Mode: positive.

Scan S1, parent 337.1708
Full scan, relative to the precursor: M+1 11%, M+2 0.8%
strong (>30%): 337.171 [precursor] 173.140 [C7H17N4O+] 216.751 217.129 70.066 [C4H8N+] 114.091 [C6H12NO+]
medium (5-30%): 60.056 72.081 [C4H10N+] 112.087 [C5H10N3+] 114.103 [C5H12N3+] 257.159 64.978 308.230 81.879 55.030 [C2H3N2+]
Identity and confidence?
Ion formula probably C12H25N4O7+. Estimated probability 0.64. It comes off at 797 s. Collision energy 40.

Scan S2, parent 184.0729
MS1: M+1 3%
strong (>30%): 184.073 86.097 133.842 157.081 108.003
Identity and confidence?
Ion formula C5H15NO4P+; adduct and structure open. It comes off at 860 s. Collision energy 40.

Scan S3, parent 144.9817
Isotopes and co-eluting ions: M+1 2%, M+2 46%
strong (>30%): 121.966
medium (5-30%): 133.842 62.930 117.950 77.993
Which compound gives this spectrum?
Likely inorganic or metal-containing ion. Estimated probability 0.65. It comes off at 881 s. Collision energy 40.

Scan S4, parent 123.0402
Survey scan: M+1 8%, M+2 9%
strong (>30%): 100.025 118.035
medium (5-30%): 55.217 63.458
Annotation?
Probably not a sample metabolite as such: magnesium adduct ion, MgC4H7N2O+. A better scan would help confirm this. Estimated probability 0.88. It comes off at 884 s. Collision energy 40.

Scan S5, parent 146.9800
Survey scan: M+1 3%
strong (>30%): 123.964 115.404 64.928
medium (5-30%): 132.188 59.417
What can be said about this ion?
Likely inorganic or metal-containing ion. Estimated probability 0.80. It comes off at 939 s. Collision energy 40.

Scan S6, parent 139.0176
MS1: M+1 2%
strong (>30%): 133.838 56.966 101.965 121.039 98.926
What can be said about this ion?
Likely inorganic or metal-containing ion. Estimated probability 0.65. It comes off at 1044 s. Collision energy 40.

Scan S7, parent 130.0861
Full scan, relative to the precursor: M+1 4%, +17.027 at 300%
strong (>30%): 84.081 [C5H10N+ loss of CH2O2]
medium (5-30%): 130.086 [precursor] 56.050 [C3H6N+ loss of C3H6O2]
What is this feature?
[M+H]+ of C6H11NO2; best candidate, uncertain: Pipecolic acid, O=C(O)C1CCCCN1. Class: Carboxylic acids and derivatives. Estimated probability 0.67. It comes off at 1125 s. Collision energy 40.
Structure candidates for C6H11NO2 [M+H]+, most likely first: Pipecolic acid, O=C(O)C1CCCCN1 (67%); something else (33%)

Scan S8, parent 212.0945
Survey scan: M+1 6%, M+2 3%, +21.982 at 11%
strong (>30%): 212.095 [precursor]
medium (5-30%): 58.066 [C3H8N+]
weak (<5%): 72.082 [C4H10N+] 74.920 185.172
Identity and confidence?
[M+H]+ of C7H17NO4S; best candidate, uncertain: C[N+](C)(CCO)CCCS(=O)(=O)[O-]. Estimated probability 0.52. It comes off at 1171 s. Collision energy 40.
Structure candidates for C7H17NO4S [M+H]+, most likely first: C[N+](C)(CCO)CCCS(=O)(=O)[O-] (52%); something else (48%)

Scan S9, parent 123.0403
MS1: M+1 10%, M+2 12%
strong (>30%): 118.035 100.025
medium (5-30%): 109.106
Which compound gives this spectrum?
Probably not a sample metabolite as such: magnesium adduct ion, MgC4H7N2O+. A better scan would help confirm this. Estimated probability 0.88. It comes off at 1271 s. Collision energy 40.

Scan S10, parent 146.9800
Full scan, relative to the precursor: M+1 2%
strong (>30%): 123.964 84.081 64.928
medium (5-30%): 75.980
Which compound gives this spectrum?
Likely inorganic or metal-containing ion. Estimated probability 0.80. It comes off at 1298 s. Collision energy 40.

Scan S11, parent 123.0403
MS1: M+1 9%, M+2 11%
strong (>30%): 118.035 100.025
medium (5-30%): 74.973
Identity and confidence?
Probably not a sample metabolite as such: magnesium adduct ion, MgC4H7N2O+. A better scan would help confirm this. Estimated probability 0.88. It comes off at 1348 s. Collision energy 40.

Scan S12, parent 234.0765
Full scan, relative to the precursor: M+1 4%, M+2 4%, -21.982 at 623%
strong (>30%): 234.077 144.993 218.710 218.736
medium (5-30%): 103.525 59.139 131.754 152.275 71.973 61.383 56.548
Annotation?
Ion formula C7H17NNaO4S+; adduct and structure open. Another ion of the same compound would help confirm this. Some main peaks are unassigned, so the spectrum may be mixed. It comes off at 1397 s. Collision energy 40.

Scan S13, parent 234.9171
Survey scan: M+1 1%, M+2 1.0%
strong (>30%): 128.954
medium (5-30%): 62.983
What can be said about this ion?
Likely inorganic or metal-containing ion. Estimated probability 0.65. It comes off at 1460 s. Collision energy 40.

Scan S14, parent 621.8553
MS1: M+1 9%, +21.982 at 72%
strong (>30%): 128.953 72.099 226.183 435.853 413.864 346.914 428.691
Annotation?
Likely inorganic or metal-containing ion. Estimated probability 0.65. It comes off at 1489 s. Collision energy 40.

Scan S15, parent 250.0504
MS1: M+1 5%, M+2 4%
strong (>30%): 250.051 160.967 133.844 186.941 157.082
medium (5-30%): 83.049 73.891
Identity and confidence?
Likely inorganic or metal-containing ion. Estimated probability 0.65. It comes off at 1533 s. Collision energy 40.

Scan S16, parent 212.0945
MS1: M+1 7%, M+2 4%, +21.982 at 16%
strong (>30%): 212.095 [precursor]
medium (5-30%): 58.066 [C3H8N+]
weak (<5%): 72.081 [C4H10N+] 90.092 [C4H12NO+] 123.011 [C3H7O3S+ loss of C4H11NO] 59.990 [CH2NS+]
Annotation?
[M+H]+ of C7H17NO4S; best candidate, uncertain: C[N+](C)(CCO)CCCS(=O)(=O)[O-]. Class: Organic sulfonic acids and derivatives. Estimated probability 0.66. It comes off at 1648 s. Collision energy 40.
Structure candidates for C7H17NO4S [M+H]+, most likely first: C[N+](C)(CCO)CCCS(=O)(=O)[O-] (66%); something else (34%)

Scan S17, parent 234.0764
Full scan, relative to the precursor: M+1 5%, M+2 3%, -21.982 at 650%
strong (>30%): 234.077 [precursor] 144.993 [C3H6NaO3S+ loss of C4H11NO]
medium (5-30%): 133.840 137.987
Identity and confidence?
Ion formula probably C7H17NNaO4S+. Class: Organic sulfonic acids and derivatives. A better scan would help confirm this. Estimated probability 0.82. It comes off at 1686 s. Collision energy 40.

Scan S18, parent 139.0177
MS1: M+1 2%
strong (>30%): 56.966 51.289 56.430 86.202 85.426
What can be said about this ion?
Probably not a sample metabolite as such: calcium adduct ion, CaC4H7N2O+. A better scan would help confirm this. Estimated probability 0.90. It comes off at 1709 s. Collision energy 40.

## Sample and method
Acquired on: Thermo Q Exactive Orbitrap
Run type: medium control
Material: DMEM with 10% fetal bovine serum
Sample: chromatography: HILIC; SeQuant ZIC-pHILIC 5um polymer, 150x2.1mm; group: +DON
Project: Identifying a tryptophan derivative in hydrogen peroxide-treated cell culture medium
Repository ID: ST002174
